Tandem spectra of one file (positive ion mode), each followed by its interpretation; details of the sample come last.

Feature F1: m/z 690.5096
(81.039 4)|(95.058 7)|(109.075 4)|(120.940 7)|(123.092 5)|(137.108 2)|(154.989 4)|(239.223 6)|(263.224 8)|(313.264 4)|(337.266 4)|(393.233 2)|(433.227 2)|(575.503 100)|(576.506 35)|(577.510 8)|(597.486 35) "C32H70O7P+"|(598.491 3)
Result: Best ion formula, uncertain: C37H73NO8P+. Class: Glycerophospholipids. Eluted at 7.2 min.

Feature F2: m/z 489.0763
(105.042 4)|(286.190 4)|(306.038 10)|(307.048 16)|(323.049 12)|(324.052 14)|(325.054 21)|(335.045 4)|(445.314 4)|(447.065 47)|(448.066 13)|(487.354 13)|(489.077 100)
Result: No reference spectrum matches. Formula candidates: C25H17N2O7S+ (73% of fragment height). Neutral losses: C2H2O to 447.065. Eluted at 7.2 min.

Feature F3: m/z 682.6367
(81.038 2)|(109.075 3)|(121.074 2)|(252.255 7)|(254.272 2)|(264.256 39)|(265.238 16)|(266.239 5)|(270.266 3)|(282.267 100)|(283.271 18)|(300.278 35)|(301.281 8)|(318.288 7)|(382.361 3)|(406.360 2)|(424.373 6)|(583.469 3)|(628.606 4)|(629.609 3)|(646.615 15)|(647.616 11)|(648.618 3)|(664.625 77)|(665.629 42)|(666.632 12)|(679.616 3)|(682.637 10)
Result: Best ion formula, uncertain: C42H84NO5+. Eluted at 7.2 min.

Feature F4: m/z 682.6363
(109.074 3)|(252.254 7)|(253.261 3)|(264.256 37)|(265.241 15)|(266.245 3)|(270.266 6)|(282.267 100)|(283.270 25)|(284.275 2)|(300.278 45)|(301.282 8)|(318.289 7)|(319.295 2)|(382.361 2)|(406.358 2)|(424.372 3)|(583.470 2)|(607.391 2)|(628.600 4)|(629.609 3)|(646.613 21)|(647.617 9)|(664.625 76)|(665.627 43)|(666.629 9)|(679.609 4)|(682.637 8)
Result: Best ion formula, uncertain: C42H84NO5+. Some main peaks are unassigned, so the spectrum may be mixed. Eluted at 7.3 min.

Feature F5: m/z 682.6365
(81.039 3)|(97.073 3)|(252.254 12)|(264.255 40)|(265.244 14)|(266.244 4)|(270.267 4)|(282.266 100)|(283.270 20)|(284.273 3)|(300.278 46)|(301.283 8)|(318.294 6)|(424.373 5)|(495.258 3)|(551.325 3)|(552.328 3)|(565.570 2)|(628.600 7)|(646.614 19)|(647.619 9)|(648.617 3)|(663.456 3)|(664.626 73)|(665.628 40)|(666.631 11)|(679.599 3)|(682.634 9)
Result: Best ion formula, uncertain: C42H84NO5+. Some main peaks are unassigned, so the spectrum may be mixed. Eluted at 7.3 min.

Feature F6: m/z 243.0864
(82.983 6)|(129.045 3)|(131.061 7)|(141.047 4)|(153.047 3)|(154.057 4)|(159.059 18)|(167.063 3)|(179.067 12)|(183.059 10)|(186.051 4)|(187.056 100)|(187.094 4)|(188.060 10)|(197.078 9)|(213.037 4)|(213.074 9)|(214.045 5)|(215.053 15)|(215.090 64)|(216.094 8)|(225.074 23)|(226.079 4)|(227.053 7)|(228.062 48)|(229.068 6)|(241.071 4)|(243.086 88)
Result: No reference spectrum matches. No formula scored well. Neutral losses: H2O to 225.074, CO to 215.090. Eluted at 7.3 min.

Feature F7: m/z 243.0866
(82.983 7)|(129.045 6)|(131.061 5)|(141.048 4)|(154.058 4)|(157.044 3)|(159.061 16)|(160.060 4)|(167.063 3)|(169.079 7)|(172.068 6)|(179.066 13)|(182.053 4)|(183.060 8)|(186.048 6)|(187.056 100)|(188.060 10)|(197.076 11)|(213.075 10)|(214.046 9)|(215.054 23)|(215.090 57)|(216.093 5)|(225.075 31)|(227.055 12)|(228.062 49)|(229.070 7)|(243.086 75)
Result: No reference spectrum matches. No formula scored well. Neutral losses: H2O to 225.075, C2H4 to 215.054, CH2O to 213.075. Small ions: 129.045 C8H5N2+. Eluted at 7.4 min.

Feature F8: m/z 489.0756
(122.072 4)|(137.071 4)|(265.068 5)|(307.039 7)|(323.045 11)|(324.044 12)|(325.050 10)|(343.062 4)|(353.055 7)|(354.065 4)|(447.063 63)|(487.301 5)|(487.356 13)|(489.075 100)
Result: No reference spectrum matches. No formula scored well. Neutral losses: C2H2O to 447.063. Small ions: 137.071 C7H9N2O+. Eluted at 7.5 min.

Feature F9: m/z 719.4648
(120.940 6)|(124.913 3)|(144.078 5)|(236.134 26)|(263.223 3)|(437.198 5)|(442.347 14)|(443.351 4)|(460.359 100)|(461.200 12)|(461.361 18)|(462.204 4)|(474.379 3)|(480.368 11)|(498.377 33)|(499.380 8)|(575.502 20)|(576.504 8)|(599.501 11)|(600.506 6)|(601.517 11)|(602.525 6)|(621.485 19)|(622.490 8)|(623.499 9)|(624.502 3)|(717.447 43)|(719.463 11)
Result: Best ion formula, uncertain: C39H69NaO8P+. This scan alone may not settle the call. Eluted at 7.7 min.

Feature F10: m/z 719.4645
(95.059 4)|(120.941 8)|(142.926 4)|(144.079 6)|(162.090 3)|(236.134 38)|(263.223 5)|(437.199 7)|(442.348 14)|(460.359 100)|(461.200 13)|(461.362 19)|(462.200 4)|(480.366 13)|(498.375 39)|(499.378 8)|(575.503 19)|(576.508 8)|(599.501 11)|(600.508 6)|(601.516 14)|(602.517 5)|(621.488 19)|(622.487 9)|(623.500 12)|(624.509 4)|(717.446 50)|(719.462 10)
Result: Best ion formula, uncertain: C39H69NaO8P+. This scan alone may not settle the call. Eluted at 7.7 min.

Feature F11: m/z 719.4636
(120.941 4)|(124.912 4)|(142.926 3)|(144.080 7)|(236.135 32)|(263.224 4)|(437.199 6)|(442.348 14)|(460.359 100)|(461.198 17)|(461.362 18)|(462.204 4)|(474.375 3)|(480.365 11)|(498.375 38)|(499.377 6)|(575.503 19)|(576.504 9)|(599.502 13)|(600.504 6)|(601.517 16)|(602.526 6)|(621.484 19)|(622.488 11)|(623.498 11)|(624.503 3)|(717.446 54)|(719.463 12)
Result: Best ion formula, uncertain: C39H69NaO8P+. This scan alone may not settle the call. Eluted at 7.7 min.

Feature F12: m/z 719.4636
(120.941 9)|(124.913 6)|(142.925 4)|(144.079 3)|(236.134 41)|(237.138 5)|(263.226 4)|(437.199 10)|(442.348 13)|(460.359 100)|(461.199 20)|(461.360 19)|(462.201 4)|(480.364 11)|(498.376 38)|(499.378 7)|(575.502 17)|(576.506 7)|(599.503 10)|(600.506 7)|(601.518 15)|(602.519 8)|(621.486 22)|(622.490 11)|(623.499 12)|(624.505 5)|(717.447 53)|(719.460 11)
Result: Best ion formula, uncertain: C39H69NaO8P+. This scan alone may not settle the call. Eluted at 7.8 min.

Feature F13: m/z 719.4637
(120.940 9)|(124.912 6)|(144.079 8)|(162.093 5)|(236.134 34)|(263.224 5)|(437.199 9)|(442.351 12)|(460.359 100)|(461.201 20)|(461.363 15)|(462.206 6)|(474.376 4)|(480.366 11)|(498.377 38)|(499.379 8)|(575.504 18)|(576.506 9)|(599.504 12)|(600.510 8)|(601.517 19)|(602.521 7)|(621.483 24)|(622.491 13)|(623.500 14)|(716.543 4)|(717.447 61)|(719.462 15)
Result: Best ion formula, uncertain: C39H69NaO8P+. This scan alone may not settle the call. Eluted at 7.8 min.

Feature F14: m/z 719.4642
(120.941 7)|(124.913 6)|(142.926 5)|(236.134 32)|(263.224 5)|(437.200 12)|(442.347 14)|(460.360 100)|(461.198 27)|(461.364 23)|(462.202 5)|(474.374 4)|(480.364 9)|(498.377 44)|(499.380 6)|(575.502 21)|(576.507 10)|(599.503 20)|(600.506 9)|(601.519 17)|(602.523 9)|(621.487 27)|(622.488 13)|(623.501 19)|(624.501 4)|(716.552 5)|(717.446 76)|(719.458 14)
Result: Best ion formula, uncertain: C39H69NaO8P+. This scan alone may not settle the call. Eluted at 7.9 min.

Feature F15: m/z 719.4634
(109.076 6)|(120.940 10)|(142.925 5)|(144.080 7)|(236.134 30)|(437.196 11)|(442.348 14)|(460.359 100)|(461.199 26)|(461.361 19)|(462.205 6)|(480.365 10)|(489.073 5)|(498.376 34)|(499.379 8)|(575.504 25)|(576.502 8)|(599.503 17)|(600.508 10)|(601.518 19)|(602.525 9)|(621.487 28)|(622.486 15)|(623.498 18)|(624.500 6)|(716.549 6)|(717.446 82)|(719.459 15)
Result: Best ion formula, uncertain: C39H69NaO8P+. This scan alone may not settle the call. Eluted at 7.9 min.

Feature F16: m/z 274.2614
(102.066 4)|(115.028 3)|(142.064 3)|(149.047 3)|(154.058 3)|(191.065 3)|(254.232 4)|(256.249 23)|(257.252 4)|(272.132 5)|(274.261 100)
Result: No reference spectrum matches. No formula scored well. Small ions: 102.066 C3H8N3O+. Eluted at 7.9 min.

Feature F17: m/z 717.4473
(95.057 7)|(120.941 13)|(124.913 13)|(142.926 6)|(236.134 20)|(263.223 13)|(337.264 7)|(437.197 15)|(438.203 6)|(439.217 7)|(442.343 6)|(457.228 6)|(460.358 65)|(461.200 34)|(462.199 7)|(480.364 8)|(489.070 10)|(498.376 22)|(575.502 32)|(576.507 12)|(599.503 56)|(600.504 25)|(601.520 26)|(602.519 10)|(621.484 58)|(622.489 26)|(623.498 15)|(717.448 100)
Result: Best ion formula, uncertain: C39H67NaO8P+. This scan alone may not settle the call. Eluted at 7.9 min.

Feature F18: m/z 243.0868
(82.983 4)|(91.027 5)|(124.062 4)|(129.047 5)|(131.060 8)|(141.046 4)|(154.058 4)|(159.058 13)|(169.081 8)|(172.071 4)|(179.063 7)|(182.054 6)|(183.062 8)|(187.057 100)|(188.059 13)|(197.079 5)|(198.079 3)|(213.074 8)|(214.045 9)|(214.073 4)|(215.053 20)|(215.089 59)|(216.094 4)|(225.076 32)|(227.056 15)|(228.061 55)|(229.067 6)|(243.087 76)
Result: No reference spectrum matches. No formula scored well. Neutral losses: H2O to 225.076. Small ions: 131.060 C8H7N2+. Eluted at 8.0 min.

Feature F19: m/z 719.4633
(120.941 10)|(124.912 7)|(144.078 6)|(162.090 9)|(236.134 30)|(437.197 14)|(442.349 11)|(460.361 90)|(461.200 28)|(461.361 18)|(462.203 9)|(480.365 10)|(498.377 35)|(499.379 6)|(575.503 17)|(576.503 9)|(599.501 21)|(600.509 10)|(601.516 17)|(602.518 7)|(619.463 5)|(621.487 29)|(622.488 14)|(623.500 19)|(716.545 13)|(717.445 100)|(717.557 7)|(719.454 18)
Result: Best ion formula, uncertain: C39H69NaO8P+. This scan alone may not settle the call. Eluted at 8.0 min.

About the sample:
Organism: Boletopsis grisea group
Acquired on: impact HD
Material: mushroom fruiting body tissue
Setting: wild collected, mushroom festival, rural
Extract: methanol
Study: Mount Pisgah Mushrooms 2019 Samples
